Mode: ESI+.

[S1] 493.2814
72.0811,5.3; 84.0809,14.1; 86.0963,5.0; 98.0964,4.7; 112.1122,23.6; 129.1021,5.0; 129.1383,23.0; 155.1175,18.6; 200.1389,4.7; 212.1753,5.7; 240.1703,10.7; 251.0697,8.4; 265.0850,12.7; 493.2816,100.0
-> Tentatively O=C1C2c3cc(ccc3OC2c2ccc(O)cc2)C2CC(O)=NCCCN1CCCCNCCCN2 or a related isomer (C28H36N4O4, [M+H]+). Likely class: 2-arylbenzofuran flavonoids. Retention 1.5 min.
Fragment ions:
- m/z 72.0811 C4H10N+
- m/z 84.0809 C5H10N+
- m/z 86.0963 C5H12N+
- m/z 98.0964 C6H12N+
- m/z 112.1122 C7H14N+
- m/z 129.1021 C6H13N2O+
- m/z 129.1383 C7H17N2+
- m/z 155.1175 C8H15N2O+
- m/z 200.1389 C9H18N3O2+
- m/z 212.1753 C11H22N3O+
- m/z 240.1703 C12H22N3O2+
- m/z 251.0697 C16H11O3+
- m/z 265.0850 C17H13O3+
- m/z 493.2816 C28H37N4O4+ precursor
Structure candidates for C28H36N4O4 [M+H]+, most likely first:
- O=C1C2c3cc(ccc3OC2c2ccc(O)cc2)C2CC(O)=NCCCN1CCCCNCCCN2 36%
- O=C1CC2NCCCNCCCCN(CCCN1)C(=O)C1c3c(cccc32)OC1c1ccc(O)cc1 12%
- O=C1CC2NCCCNCCCCN(CCCN1)C(=O)C=Cc1ccc(O)c(c1)Oc1ccc2cc1 9%
- O=C1CC2NCCCCNCCCN(CCCN1)C(=O)C1c3cc2ccc3OC1c1ccc(O)cc1 6%
- other 37%

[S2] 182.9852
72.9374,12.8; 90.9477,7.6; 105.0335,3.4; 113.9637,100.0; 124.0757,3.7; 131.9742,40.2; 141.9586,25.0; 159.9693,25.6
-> Reads as inorganic or metal-containing ion. Retention 1.5 min.

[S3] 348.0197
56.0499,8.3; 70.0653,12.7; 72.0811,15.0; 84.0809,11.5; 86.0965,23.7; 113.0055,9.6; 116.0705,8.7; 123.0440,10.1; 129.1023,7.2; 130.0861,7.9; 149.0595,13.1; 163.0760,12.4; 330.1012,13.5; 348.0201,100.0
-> Ion formula probably C11H11N5NaO3S2+. Another ion of the same compound would help confirm this. Retention 1.5 min.

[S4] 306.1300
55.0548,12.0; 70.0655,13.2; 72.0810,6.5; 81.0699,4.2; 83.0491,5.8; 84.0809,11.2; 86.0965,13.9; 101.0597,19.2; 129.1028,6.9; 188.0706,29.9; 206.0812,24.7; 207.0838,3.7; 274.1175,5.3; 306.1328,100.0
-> Small ions: 129.1028 C6H13N2O+, 86.0965 C5H12N+, 84.0809 C5H10N+, 81.0699 C6H9+, 72.0810 C4H10N+, 70.0655 C4H8N+, 55.0548 C4H7+. Often a marker: 86.0965 (leucine or isoleucine immonium), 84.0809 (lysine or pipecolate immonium), 70.0655 (proline immonium); isomers are possible. Formula: undetermined. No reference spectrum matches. Retention 1.5 min.

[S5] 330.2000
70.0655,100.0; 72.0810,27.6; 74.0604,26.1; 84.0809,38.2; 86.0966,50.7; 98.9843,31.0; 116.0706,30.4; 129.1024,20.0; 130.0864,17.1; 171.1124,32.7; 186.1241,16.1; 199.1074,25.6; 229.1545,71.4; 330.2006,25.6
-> Ion C15H28N3O5+, likely [M+H]+ of C15H27N3O5; structure open. Retention 1.5 min.
Fragment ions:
- m/z 70.0655 C4H8N+
- m/z 72.0810 C4H10N+
- m/z 74.0604 C3H8NO+
- m/z 84.0809 C5H10N+
- m/z 86.0966 C5H12N+
- m/z 116.0706 C5H10NO2+
- m/z 129.1024 C6H13N2O+
- m/z 130.0864 C6H12NO2+
- m/z 171.1124 C8H15N2O2+
- m/z 186.1241 C8H16N3O2+
- m/z 199.1074 C9H15N2O3+
- m/z 229.1545 C11H21N2O3+
- m/z 330.2006 C15H28N3O5+ precursor
Structure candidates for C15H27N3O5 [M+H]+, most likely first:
- Thr-Ile-Pro, CCC(C)C(NC(=O)C(N)C(C)O)C(=O)N1CCCC1C(=O)O 18%
- Thr-Pro-Ile, CCC(C)C(NC(=O)C1CCCN1C(=O)C(N)C(C)O)C(=O)O 4%
- other 78%

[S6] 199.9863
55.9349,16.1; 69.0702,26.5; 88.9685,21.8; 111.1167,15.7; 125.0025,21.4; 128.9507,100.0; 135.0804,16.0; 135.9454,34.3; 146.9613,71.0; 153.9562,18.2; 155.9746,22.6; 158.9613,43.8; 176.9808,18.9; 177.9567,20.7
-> Reads as inorganic or metal-containing ion. Retention 1.5 min.

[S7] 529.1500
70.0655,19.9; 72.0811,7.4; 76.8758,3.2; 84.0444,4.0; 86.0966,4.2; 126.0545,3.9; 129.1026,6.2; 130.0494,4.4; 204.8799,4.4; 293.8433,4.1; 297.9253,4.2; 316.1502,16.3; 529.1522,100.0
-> Tentatively CN1CCN(c2ccc(S(=O)(=O)c3ccc(N4CCN(C)CC4)c(N=C=S)c3)cc2N=C=S)CC1 (C24H28N6O2S3, [M+H]+). Retention 1.5 min.
Fragment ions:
- m/z 70.0655 C4H8N+
- m/z 72.0811 C4H10N+
- m/z 84.0444 C4H6NO+
- m/z 86.0966 C5H12N+
- m/z 126.0545 C6H8NO2+
- m/z 129.1026 C6H13N2O+
- m/z 529.1522 C24H29N6O2S3+ precursor
Structure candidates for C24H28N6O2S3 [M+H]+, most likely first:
- CN1CCN(c2ccc(S(=O)(=O)c3ccc(N4CCN(C)CC4)c(N=C=S)c3)cc2N=C=S)CC1 56%
- other 44%

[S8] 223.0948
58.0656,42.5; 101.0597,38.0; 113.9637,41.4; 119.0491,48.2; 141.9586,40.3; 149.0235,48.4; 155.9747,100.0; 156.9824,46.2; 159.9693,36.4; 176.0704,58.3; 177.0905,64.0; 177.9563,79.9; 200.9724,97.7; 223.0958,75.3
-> Precursor loses CH2O2 to 177.0905. Small ions: 58.0656 C3H8N+. Formula: undetermined. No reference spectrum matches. Retention 1.5 min.

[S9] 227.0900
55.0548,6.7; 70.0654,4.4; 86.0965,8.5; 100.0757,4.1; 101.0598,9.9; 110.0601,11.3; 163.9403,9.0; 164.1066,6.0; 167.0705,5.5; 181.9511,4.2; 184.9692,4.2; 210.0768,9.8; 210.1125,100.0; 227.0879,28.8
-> Ion formula probably C11H15O5+. A better scan would help confirm this. Some main peaks are unassigned, so the spectrum may be mixed. Retention 1.5 min.

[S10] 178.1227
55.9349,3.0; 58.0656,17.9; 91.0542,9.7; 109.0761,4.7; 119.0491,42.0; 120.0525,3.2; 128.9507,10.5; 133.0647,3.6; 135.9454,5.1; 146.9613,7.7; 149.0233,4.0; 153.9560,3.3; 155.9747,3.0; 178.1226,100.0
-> Tentatively trimethyl(phenacyl)azanium, C[N+](C)(C)CC(=O)c1ccccc1 (C11H16NO, [M]+). Retention 1.5 min.
Fragment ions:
- m/z 58.0656 C3H8N+
- m/z 91.0542 C7H7+ (loss of C4H9NO)
- m/z 119.0491 C8H7O+ (loss of C3H9N)
- m/z 133.0647 C9H9O+ (loss of C2H7N)
- m/z 178.1226 C11H16NO+ precursor
Structure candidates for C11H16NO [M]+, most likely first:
- trimethyl(phenacyl)azanium, C[N+](C)(C)CC(=O)c1ccccc1 60%
- other 40%

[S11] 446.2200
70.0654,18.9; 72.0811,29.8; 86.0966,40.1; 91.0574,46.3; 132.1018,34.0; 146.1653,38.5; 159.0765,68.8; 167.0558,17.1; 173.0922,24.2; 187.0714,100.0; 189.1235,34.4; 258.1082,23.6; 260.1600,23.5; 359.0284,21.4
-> Small ions: 146.1653 C7H20N3+, 86.0966 C5H12N+, 72.0811 C4H10N+, 70.0654 C4H8N+. Often a marker: 86.0966 (leucine or isoleucine immonium), 70.0654 (proline immonium); isomers are possible. Formula: undetermined. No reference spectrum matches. Retention 1.6 min.

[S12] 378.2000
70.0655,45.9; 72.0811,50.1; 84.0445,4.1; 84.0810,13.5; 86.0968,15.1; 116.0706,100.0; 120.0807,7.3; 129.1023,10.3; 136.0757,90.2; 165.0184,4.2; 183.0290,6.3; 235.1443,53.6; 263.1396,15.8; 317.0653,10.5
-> Tentatively Tyr-Val-Pro, CC(C)C(NC(=O)C(N)Cc1ccc(O)cc1)C(=O)N1CCCC1C(=O)O or a related isomer (C19H27N3O5, [M+H]+). Retention 1.6 min.
Fragment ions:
- m/z 70.0655 C4H8N+
- m/z 72.0811 C4H10N+
- m/z 84.0445 C4H6NO+
- m/z 84.0810 C5H10N+
- m/z 86.0968 C5H12N+
- m/z 116.0706 C5H10NO2+
- m/z 120.0807 C8H10N+
- m/z 129.1023 C6H13N2O+
- m/z 136.0757 C8H10NO+
- m/z 165.0184 C8H5O4+
- m/z 183.0290 C8H7O5+
- m/z 235.1443 C13H19N2O2+
- m/z 263.1396 C14H19N2O3+
Structure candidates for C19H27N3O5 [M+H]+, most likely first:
- Val-Tyr-Pro, CC(C)C(N)C(=O)NC(Cc1ccc(O)cc1)C(=O)N1CCCC1C(=O)O 27%
- Tyr-Val-Pro, CC(C)C(NC(=O)C(N)Cc1ccc(O)cc1)C(=O)N1CCCC1C(=O)O 20%
- other 53%

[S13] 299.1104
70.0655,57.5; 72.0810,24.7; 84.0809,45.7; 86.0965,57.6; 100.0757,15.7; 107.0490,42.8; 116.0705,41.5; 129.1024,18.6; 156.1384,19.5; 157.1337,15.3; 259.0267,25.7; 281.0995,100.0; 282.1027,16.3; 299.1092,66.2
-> Precursor loses H2O to 281.0995. Small ions: 116.0705 C5H10NO2+, 86.0965 C5H12N+, 84.0809 C5H10N+, 72.0810 C4H10N+, 70.0655 C4H8N+. Often a marker: 86.0965 (leucine or isoleucine immonium), 84.0809 (lysine or pipecolate immonium), 70.0655 (proline immonium); isomers are possible. Formula: undetermined. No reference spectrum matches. Retention 1.6 min.

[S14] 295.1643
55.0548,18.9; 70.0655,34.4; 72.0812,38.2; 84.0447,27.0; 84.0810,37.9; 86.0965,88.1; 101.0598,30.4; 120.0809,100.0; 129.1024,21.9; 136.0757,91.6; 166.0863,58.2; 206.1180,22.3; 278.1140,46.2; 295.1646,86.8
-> [M+H]+ of C15H22N2O4; probably H-Tyr-Leu-OH, CC(C)CC(NC(=O)C(N)Cc1ccc(O)cc1)C(=O)O or a near isomer. Retention 1.6 min.
Fragment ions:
- m/z 55.0548 C4H7+
- m/z 70.0655 C4H8N+
- m/z 72.0812 C4H10N+
- m/z 84.0447 C4H6NO+
- m/z 84.0810 C5H10N+
- m/z 86.0965 C5H12N+
- m/z 101.0598 C5H9O2+
- m/z 120.0809 C8H10N+
- m/z 129.1024 C6H13N2O+
- m/z 136.0757 C8H10NO+
- m/z 166.0863 C9H12NO2+
- m/z 206.1180 C12H16NO2+ (loss of C3H7NO2)
- m/z 295.1646 C15H23N2O4+ precursor

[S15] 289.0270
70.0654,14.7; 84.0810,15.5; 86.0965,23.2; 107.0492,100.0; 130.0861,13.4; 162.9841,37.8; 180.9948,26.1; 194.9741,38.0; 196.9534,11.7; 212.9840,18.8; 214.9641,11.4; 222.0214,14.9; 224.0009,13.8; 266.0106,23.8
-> Small ions: 86.0965 C5H12N+, 84.0810 C5H10N+, 70.0654 C4H8N+. Often a marker: 86.0965 (leucine or isoleucine immonium), 84.0810 (lysine or pipecolate immonium); isomers are possible. Formula: undetermined. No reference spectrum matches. Retention 1.6 min.

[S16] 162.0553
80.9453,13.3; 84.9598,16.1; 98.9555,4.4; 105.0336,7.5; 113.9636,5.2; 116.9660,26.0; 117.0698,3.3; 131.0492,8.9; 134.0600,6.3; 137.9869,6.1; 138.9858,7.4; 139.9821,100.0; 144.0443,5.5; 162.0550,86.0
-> Ion formula probably C9H8NO2+. Possibly formed in the source. Some main peaks are unassigned, so the spectrum may be mixed. Retention 1.6 min.

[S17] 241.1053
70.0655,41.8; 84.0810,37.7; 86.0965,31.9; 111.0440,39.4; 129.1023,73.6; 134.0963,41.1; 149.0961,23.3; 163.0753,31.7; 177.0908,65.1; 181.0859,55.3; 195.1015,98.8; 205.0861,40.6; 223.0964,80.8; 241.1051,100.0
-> Small ions: 134.0963 C9H12N+, 86.0965 C5H12N+, 84.0810 C5H10N+, 70.0655 C4H8N+. Often a marker: 86.0965 (leucine or isoleucine immonium), 84.0810 (lysine or pipecolate immonium), 70.0655 (proline immonium); isomers are possible. Formula: undetermined. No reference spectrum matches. Retention 1.6 min.

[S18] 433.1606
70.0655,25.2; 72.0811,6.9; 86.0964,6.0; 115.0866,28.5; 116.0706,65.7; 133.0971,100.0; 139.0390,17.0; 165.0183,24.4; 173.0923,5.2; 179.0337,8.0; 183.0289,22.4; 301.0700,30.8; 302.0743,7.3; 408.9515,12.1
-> Ion formula probably C21H25N2O8+. Retention 1.6 min.
Fragment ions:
- m/z 70.0655 C4H8N+
- m/z 72.0811 C4H10N+
- m/z 86.0964 C5H12N+
- m/z 115.0866 C5H11N2O+
- m/z 116.0706 C5H10NO2+
- m/z 139.0390 C7H7O3+
- m/z 165.0183 C8H5O4+
- m/z 173.0923 C7H13N2O3+
- m/z 179.0337 C9H7O4+
- m/z 183.0289 C8H7O5+
- m/z 301.0700 C16H13O6+

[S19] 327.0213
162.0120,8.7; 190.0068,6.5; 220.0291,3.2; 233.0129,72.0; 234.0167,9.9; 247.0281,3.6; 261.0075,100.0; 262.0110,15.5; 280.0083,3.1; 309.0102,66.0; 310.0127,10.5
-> Tentatively Hirudonucleodisulfide b, CSc1c(C(O)CO)sc2nc3[nH]c(=O)[nH]c(=O)c3nc12 (C11H10N4O4S2, [M+H]+). Retention 1.6 min.
Fragment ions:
- m/z 162.0120 C7H4N3S+
- m/z 233.0129 C9H5N4O2S+ (loss of C2H6O2S)
- m/z 309.0102 C11H9N4O3S2+ (loss of H2O)
Structure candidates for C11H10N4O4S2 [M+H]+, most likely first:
- Hirudonucleodisulfide b, CSc1c(C(O)CO)sc2nc3[nH]c(=O)[nH]c(=O)c3nc12 69%
- other 31%

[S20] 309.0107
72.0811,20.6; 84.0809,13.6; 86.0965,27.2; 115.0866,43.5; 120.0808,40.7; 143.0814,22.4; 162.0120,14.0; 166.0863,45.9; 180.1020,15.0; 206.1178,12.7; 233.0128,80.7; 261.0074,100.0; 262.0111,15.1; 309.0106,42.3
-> Ion formula probably C11H9N4O3S2+. Another ion of the same compound would help confirm this. Retention 1.6 min.

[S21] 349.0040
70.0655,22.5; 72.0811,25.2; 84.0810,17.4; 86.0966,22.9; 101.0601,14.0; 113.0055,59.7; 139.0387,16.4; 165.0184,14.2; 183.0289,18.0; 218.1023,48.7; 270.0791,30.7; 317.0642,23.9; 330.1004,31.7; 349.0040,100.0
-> Ion formula probably C11H10N4NaO4S2+. Another ion of the same compound would help confirm this. Retention 1.6 min.

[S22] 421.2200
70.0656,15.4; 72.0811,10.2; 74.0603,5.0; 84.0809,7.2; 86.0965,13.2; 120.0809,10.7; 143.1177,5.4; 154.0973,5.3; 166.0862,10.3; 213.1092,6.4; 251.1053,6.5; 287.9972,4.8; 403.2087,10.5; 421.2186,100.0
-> Precursor loses H2O to 403.2087. Small ions: 120.0809 C8H10N+, 86.0965 C5H12N+, 84.0809 C5H10N+, 74.0603 C3H8NO+, 72.0811 C4H10N+, 70.0656 C4H8N+. Often a marker: 120.0809 (phenylalanine immonium), 86.0965 (leucine or isoleucine immonium), 84.0809 (lysine or pipecolate immonium); isomers are possible. Formula: undetermined. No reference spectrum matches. Retention 1.6 min.

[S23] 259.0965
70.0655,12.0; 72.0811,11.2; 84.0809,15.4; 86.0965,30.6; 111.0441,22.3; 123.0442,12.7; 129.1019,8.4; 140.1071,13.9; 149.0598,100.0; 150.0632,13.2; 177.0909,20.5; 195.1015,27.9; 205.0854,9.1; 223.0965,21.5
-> Small ions: 86.0965 C5H12N+, 84.0809 C5H10N+, 72.0811 C4H10N+, 70.0655 C4H8N+. Often a marker: 86.0965 (leucine or isoleucine immonium), 84.0809 (lysine or pipecolate immonium); isomers are possible. Formula: undetermined. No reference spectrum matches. Retention 1.6 min.

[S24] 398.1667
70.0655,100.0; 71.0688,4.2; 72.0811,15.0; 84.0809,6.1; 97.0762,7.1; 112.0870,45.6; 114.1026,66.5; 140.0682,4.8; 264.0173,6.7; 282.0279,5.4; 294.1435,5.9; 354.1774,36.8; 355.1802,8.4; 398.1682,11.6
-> Precursor loses CO2 to 354.1774. Small ions: 97.0762 C5H9N2+, 84.0809 C5H10N+, 72.0811 C4H10N+, 70.0655 C4H8N+. Often a marker: 70.0655 (proline immonium); isomers are possible. Tentative formulas, best first: C16H24N5O7+ 0.09. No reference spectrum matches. Retention 1.6 min.

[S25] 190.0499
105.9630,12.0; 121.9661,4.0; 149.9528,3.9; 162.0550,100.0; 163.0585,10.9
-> Tentatively Kynurenic acid, O=C(O)c1cc(=O)c2ccccc2[nH]1 or a related isomer (C10H7NO3, [M+H]+). Retention 1.6 min.
Fragment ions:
- m/z 162.0550 C9H8NO2+ (loss of CO)
Structure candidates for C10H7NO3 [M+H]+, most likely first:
- Kynurenic acid, O=C(O)c1cc(=O)c2ccccc2[nH]1 27%
- 8-hydroxy-2-quinolinecarboxylic acid, O=C(O)c1ccc2cccc(O)c2n1 5%
- other 68%

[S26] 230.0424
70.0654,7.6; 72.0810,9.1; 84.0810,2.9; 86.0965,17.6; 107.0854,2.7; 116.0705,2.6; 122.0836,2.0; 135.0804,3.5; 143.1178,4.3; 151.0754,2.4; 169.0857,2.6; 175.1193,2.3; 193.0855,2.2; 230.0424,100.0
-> The ion is C10H9NNaO4+. Another ion of the same compound would help confirm this. Retention 1.6 min.

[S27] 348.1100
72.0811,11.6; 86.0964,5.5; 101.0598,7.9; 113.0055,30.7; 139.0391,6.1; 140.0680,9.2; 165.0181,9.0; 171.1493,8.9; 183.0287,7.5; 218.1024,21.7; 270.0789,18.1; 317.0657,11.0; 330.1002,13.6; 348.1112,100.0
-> Precursor loses H2O to 330.1002. Small ions: 86.0964 C5H12N+, 72.0811 C4H10N+. Often a marker: 86.0964 (leucine or isoleucine immonium); isomers are possible. Tentative formulas, best first: C12H23NNaO7S+ 0.18. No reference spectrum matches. Retention 1.6 min.

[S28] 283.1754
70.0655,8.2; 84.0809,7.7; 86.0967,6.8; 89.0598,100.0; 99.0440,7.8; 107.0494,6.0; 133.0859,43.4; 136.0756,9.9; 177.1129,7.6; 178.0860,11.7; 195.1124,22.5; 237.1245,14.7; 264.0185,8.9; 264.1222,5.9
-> Tentatively Hexaethylene glycol, OCCOCCOCCOCCOCCOCCO (C12H26O7, [M+H]+). Retention 1.6 min.
Fragment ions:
- m/z 89.0598 C4H9O2+
- m/z 99.0440 C5H7O2+
- m/z 107.0494 C7H7O+
- m/z 177.1129 C8H17O4+
Structure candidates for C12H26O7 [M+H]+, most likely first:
- Hexaethylene glycol, OCCOCCOCCOCCOCCOCCO 58%
- other 42%

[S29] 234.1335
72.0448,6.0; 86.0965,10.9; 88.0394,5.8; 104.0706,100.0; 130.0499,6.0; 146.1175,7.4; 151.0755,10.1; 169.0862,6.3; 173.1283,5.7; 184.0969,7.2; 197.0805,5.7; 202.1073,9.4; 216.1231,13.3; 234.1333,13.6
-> Tentatively Methyl pantothenate, COC(=O)CCNC(=O)C(O)C(C)(C)CO (C10H19NO5, [M+H]+). Retention 1.6 min.
Fragment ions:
- m/z 72.0448 C3H6NO+
- m/z 86.0965 C5H12N+
- m/z 88.0394 C3H6NO2+
- m/z 104.0706 C4H10NO2+
- m/z 130.0499 C5H8NO3+
- m/z 146.1175 C7H16NO2+ (loss of C3H4O3)
- m/z 151.0755 C9H11O2+ (loss of CH9NO3)
- m/z 169.0862 C9H13O3+ (loss of CH7NO2)
- m/z 184.0969 C9H14NO3+ (loss of CH6O2)
- m/z 202.1073 C9H16NO4+ (loss of CH4O)
- m/z 216.1231 C10H18NO4+ (loss of H2O)
- m/z 234.1333 C10H20NO5+ precursor
Structure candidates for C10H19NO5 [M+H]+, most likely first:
- Methyl pantothenate, COC(=O)CCNC(=O)C(O)C(C)(C)CO 61%
- other 39%

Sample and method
Source: Rattus norvegicus
Acquired on: Q Exactive
Preparation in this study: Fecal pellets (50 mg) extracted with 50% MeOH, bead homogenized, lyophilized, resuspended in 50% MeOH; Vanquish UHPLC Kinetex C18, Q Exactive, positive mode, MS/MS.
Material: feces
Title: ONR RatStudy
